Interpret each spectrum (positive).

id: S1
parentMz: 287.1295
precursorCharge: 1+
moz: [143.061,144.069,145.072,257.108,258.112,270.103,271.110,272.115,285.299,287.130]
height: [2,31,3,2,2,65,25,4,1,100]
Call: Ion formula probably C18H15N4+. RT 11.1 min.
Annotated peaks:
  144.069 C9H8N2+•
  270.103 C18H12N3+ (loss of NH3)
  287.130 C18H15N4+ precursor
Possible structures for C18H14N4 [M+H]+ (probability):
  Nc1ccc(-c2ccc(N)c3cccnc23)c2ncccc12 (in silico) 11%
  not listed 89%

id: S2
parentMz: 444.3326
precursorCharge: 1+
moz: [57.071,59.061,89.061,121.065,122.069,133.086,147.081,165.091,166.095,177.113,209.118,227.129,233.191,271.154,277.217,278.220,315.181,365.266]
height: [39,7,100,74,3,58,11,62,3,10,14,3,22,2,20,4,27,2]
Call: Likely CC(C)(C)CC(C)(C)c1ccc(OCCOCCOCCOCCOCCO)cc1 (C24H42O6, [M+NH4]+). Likely class: Benzene and substituted derivatives. RT 11.1 min.
Annotated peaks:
  57.071 C4H9+
  121.065 C8H9O+
  147.081 C10H11O+
  165.091 C10H13O2+
  209.118 C12H17O3+
  233.191 C16H25O+
  315.181 C16H27O6+ (loss of C8H19N)
Possible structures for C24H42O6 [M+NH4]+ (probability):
  CC(C)(C)CC(C)(C)c1ccc(OCCOCCOCCOCCOCCO)cc1 75%
  not listed 25%

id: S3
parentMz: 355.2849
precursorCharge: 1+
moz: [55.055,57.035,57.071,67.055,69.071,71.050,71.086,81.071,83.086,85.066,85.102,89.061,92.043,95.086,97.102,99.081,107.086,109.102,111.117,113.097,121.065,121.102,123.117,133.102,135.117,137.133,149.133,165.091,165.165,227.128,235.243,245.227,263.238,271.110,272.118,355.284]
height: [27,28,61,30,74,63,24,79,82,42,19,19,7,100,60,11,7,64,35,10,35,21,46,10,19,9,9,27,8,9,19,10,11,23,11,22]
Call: C21H39O4+; most likely C21H38O4 as [M+H]+. No structure assigned. RT 11.1 min.
Annotated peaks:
  55.055 C4H7+
  57.035 C3H5O+
  57.071 C4H9+
  67.055 C5H7+
  69.071 C5H9+
  71.050 C4H7O+
  71.086 C5H11+
  81.071 C6H9+
  83.086 C6H11+
  85.066 C5H9O+
  85.102 C6H13+
  95.086 C7H11+
  97.102 C7H13+
  99.081 C6H11O+
  107.086 C8H11+
  109.102 C8H13+
  111.117 C8H15+
  113.097 C7H13O+
  121.065 C8H9O+
  121.102 C9H13+
  123.117 C9H15+
  133.102 C10H13+
  135.117 C10H15+
  137.133 C10H17+
  149.133 C11H17+
  165.091 C10H13O2+ (loss of C11H26O2)
  165.165 C12H21+ (loss of C9H18O4)
  227.128 C12H19O4+ (loss of C9H20)
  235.243 C17H31+ (loss of C4H8O4)
  245.227 C18H29+ (loss of C3H10O4)
  263.238 C18H31O+ (loss of C3H8O3)
  355.284 C21H39O4+ precursor

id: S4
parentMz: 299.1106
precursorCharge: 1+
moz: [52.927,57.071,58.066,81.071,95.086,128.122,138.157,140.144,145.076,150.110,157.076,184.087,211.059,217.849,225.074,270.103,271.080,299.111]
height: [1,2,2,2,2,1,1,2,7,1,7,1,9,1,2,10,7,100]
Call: Composition C12H20NaO7+; not identified further. RT 11.1 min.

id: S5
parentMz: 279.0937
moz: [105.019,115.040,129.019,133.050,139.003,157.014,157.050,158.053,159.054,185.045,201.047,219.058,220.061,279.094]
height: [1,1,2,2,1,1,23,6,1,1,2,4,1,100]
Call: Ion formula probably C18H16OP+. RT 11.2 min.

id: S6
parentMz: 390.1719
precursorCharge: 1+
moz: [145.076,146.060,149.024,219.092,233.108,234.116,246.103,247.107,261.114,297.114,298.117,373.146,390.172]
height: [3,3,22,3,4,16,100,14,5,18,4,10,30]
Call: Ion formula probably C25H20N5+. RT 11.3 min.
Annotated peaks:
  234.116 C16H14N2+•
  246.103 C16H12N3+ (loss of C9H8N2)
  261.114 C16H13N4+ (loss of C9H7N)
  297.114 C19H13N4+ (loss of C6H7N)
  373.146 C25H17N4+ (loss of NH3)
  390.172 C25H20N5+ precursor

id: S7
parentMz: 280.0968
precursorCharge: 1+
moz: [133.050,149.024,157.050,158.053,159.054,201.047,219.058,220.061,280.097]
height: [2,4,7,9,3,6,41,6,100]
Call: Ion formula probably C18H16OP+. The selected precursor is its M+1 isotope peak. RT 11.3 min.

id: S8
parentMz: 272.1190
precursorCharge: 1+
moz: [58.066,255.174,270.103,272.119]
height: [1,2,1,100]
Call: Composition C18H14N3+; not identified further. A better scan would help confirm this. RT 11.4 min.

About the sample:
Source: Homo sapiens
Mass spectrometer: Q Exactive
Time: 1 h
Material: cultured cells
Treatment: untreated
Title: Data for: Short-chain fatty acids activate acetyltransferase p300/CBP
